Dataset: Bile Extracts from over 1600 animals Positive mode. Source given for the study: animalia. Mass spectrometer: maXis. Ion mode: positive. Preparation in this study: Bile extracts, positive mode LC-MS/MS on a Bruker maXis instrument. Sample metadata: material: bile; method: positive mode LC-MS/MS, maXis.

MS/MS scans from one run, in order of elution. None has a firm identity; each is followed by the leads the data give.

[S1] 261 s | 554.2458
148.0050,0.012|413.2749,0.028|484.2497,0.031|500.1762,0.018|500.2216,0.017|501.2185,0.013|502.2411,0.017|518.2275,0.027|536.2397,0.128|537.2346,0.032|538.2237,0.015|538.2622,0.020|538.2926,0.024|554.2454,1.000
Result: Ion formula probably C29H36N3O8+. This scan alone may not settle the call.
Peak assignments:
- 500.2216: C29H30N3O5+ (3 H2O lost)
- 501.2185: C26H33N2O8+ (C3H3N lost)
- 518.2275: C29H32N3O6+ (2 H2O lost)
- 536.2397: C29H34N3O7+ (H2O lost)
- 554.2454: C29H36N3O8+ (precursor)

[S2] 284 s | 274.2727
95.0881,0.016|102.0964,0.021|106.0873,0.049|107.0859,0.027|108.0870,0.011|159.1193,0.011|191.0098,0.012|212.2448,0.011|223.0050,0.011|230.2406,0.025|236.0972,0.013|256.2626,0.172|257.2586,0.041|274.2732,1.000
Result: Ion formula probably C16H36NO2+.
Peak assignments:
- 106.0873: C4H12NO2+
- 107.0859: C8H11+
- 256.2626: C16H34NO+ (H2O lost)
- 274.2732: C16H36NO2+ (precursor)

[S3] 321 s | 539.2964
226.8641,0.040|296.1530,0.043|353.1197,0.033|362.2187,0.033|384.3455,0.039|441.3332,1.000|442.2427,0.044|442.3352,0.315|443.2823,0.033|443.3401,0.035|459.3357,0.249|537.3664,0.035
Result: Ion C27H48NaO7S+, likely [M+Na]+ of C27H48O7S; structure open. Likely class: Steroids and steroid derivatives. This scan alone may not settle the call.
Candidates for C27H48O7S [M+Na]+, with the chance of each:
- 0.05 CC(CO)CCCC(C)C1CCC2C3C(O)CC4C(O)C(OS(=O)(=O)O)CCC4(C)C3CCC12C
- 0.05 CC(C)C(CCC(C)C1CC(O)C2C3CC(O)C4CC(O)CCC4(C)C3CCC12C)OS(=O)(=O)O
- 0.90 other
Peak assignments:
- 441.3332: C27H46NaO3+ (H2O4S lost)

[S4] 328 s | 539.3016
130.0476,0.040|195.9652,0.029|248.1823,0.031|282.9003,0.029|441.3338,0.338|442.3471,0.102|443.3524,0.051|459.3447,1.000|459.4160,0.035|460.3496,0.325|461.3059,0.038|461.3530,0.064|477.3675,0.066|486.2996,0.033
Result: Ion C27H48NaO7S+, likely [M+Na]+ of C27H48O7S; structure open. Likely class: Steroids and steroid derivatives.
Peak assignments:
- 441.3338: C27H46NaO3+ (H2O4S lost)
- 443.3524: C27H48NaO3+ (O4S lost)
- 459.3447: C27H48NaO4+ (SO3 lost)

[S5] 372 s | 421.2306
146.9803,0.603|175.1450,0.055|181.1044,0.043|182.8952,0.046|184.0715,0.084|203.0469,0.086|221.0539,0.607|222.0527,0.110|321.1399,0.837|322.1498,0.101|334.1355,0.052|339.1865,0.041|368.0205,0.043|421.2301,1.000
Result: Ion C18H39NaO7P+, likely [M+Na]+ of C18H39O7P; structure open. Likely class: Organic phosphoric acids and derivatives.
Candidates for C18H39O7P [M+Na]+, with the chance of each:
- 0.17 Tri(butoxyethyl)phosphate, CCCCOCCOP(=O)(OCCOCCCC)OCCOCCCC
- 0.83 other
Peak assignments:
- 146.9803: C2H5NaO4P+
- 221.0539: C6H15NaO5P+
- 421.2301: C18H39NaO7P+ (precursor)

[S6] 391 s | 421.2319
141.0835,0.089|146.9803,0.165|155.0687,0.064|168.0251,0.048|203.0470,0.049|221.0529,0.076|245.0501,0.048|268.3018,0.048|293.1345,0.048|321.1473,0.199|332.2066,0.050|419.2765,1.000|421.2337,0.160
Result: Ion formula probably C18H39NaO7P+. Some main peaks are unassigned, so the spectrum may be mixed.

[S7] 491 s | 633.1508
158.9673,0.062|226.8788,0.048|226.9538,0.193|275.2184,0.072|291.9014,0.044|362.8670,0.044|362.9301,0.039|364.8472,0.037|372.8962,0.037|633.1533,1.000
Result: Likely siloxane background ion. This scan alone may not settle the call.

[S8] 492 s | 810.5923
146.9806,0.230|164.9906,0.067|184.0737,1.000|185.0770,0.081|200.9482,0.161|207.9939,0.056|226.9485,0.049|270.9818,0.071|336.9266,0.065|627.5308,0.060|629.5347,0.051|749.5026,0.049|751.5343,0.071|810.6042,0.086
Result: Ion C46H85NO8P+, likely [M+H]+ of C46H84NO8P; structure open. Likely class: Glycerophospholipids.

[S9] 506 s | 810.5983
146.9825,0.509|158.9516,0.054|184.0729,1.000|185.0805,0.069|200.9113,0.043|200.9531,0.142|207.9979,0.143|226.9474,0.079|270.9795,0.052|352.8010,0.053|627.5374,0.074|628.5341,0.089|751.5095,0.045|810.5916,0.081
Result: Ion C46H85NO8P+, likely [M+H]+ of C46H84NO8P; structure open. Likely class: Glycerophospholipids.
Peak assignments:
- 146.9825: C4H4O4P+
- 184.0729: C5H15NO4P+
- 185.0805: C9H13O4+
- 627.5374: C41H71O4+
- 810.5916: C46H85NO8P+ (precursor)

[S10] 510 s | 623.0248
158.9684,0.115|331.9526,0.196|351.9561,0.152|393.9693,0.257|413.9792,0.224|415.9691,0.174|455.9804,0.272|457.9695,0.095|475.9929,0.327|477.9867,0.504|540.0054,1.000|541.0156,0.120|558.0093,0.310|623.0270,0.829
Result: Likely inorganic or metal-containing ion. This scan alone may not settle the call.

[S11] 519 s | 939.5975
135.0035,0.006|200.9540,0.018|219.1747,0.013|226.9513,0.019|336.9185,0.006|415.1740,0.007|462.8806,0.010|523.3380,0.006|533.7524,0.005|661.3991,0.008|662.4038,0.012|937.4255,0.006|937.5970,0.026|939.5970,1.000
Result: Ion formula probably C51H88O13P+. This scan alone may not settle the call.

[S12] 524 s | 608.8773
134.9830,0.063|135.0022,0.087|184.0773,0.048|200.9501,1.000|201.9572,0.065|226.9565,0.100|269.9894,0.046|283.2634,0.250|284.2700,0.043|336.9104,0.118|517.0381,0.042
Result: Likely inorganic or metal-containing ion. This scan alone may not settle the call.

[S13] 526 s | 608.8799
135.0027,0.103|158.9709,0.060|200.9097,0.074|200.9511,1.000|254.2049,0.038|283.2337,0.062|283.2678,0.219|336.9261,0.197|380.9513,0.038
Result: Likely inorganic or metal-containing ion.

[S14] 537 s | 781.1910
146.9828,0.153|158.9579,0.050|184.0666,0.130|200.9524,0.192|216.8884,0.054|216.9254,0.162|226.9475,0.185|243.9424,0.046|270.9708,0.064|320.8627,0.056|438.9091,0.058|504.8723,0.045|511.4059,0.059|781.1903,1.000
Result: Likely siloxane background ion. This scan alone may not settle the call.

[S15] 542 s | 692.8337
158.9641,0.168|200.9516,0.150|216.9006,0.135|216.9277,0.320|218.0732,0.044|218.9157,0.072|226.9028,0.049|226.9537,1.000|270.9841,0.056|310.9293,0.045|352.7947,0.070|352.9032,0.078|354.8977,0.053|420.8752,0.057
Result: Likely inorganic or metal-containing ion.

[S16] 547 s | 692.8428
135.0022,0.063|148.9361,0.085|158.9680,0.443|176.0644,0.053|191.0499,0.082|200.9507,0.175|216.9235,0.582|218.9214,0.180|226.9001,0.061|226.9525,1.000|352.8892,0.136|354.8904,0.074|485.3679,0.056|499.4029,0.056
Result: Likely inorganic or metal-containing ion.

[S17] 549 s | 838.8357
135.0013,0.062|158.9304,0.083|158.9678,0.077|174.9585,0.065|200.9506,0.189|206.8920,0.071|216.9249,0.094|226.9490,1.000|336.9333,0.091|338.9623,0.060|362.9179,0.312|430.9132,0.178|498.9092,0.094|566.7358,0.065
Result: Likely salt cluster ion: C12H8O20F6Na11+. This scan alone may not settle the call.

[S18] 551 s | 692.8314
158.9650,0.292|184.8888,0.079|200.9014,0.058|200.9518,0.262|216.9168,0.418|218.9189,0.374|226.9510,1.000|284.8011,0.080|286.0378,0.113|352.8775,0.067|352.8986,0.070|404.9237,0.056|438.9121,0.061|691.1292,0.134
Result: Likely inorganic or metal-containing ion.

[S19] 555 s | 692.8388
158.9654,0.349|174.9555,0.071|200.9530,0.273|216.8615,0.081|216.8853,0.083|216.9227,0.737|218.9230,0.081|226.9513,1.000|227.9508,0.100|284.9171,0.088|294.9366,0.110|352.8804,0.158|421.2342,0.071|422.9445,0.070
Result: Likely inorganic or metal-containing ion.

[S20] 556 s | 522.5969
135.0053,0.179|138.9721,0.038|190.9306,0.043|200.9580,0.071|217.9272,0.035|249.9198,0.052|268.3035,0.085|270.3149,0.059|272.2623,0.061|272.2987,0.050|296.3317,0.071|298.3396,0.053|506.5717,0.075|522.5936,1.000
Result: Ion formula probably C36H76N+.

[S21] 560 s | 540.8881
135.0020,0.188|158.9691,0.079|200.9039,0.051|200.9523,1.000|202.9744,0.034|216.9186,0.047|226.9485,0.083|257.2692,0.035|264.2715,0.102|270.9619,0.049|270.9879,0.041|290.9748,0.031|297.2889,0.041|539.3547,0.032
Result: Likely inorganic or metal-containing ion.

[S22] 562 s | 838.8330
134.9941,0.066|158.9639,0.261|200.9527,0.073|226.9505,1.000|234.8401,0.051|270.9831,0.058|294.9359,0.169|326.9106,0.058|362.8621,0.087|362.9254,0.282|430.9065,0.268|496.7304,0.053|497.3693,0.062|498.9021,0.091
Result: Likely salt cluster ion: C9H8O17F12P2Na7+.

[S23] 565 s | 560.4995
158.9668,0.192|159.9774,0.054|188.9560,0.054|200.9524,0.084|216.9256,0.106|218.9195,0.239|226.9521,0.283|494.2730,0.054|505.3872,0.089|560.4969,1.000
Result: Likely inorganic or metal-containing ion.

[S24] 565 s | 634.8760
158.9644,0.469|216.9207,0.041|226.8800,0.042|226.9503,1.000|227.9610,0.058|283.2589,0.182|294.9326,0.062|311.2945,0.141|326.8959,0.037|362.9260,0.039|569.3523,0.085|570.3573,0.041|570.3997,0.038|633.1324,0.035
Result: Likely inorganic or metal-containing ion.

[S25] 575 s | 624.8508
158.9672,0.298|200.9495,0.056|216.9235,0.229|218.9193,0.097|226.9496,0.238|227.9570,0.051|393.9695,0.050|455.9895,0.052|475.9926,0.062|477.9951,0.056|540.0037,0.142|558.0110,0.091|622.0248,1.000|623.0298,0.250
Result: Likely inorganic or metal-containing ion. This scan alone may not settle the call.

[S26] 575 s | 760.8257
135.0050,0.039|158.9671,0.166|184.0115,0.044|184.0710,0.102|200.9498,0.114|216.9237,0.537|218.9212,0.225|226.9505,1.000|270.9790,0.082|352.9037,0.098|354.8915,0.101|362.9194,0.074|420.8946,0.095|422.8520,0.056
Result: Likely salt cluster ion: C10H10O20ClNa12+.

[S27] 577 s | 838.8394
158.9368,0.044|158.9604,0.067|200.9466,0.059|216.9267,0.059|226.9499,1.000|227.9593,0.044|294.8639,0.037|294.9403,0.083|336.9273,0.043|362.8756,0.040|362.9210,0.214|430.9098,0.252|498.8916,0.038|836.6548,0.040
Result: Likely salt cluster ion: C12H8O20F6Na11+.

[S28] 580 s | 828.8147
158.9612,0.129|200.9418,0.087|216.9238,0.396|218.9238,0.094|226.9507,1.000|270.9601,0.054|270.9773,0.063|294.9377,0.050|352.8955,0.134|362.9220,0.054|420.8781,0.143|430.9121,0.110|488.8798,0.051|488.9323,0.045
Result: Likely salt cluster ion: C11H11O22ClNa13+. This scan alone may not settle the call.

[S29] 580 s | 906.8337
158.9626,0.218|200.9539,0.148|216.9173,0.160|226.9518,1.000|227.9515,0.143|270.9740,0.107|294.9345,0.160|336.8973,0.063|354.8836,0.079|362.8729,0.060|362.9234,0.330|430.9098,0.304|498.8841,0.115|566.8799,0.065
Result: Likely salt cluster ion: C13H9O22F6Na12+. This scan alone may not settle the call.
